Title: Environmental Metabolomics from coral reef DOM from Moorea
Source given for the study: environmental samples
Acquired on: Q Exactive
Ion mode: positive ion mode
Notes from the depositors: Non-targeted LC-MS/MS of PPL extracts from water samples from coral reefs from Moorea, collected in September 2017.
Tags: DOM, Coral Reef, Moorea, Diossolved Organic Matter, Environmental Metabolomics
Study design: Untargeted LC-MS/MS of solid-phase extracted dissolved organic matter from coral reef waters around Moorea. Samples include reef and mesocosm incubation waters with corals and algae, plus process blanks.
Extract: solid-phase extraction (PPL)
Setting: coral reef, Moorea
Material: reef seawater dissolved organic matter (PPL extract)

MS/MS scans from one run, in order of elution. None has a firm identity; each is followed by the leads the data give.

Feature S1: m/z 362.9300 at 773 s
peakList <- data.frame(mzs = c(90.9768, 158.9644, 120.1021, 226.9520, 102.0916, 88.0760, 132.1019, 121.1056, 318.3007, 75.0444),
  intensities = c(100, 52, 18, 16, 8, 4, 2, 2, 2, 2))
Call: Reads as salt cluster ion (C2H9O10SNa6+).

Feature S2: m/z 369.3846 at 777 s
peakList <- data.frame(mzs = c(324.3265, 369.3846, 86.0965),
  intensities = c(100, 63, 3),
  ion = c("C21H42NO+ (loss of C2H7N)", "C23H49N2O+ precursor", NA))
Call: Likely Stearamidopropyl dimethylamine, CCCCCCCCCCCCCCCCCC(=O)NCCCN(C)C or a close isomer (C23H48N2O, [M+H]+).
Candidates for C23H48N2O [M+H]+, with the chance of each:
Stearamidopropyl dimethylamine, CCCCCCCCCCCCCCCCCC(=O)NCCCN(C)C: 0.74
not listed: 0.26

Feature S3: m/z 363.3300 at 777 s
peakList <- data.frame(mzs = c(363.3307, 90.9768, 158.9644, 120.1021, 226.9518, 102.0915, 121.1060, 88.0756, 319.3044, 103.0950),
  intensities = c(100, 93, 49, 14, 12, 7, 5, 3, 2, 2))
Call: Ion formula probably C20H44NO4+. The selected precursor is its M+1 isotope peak.
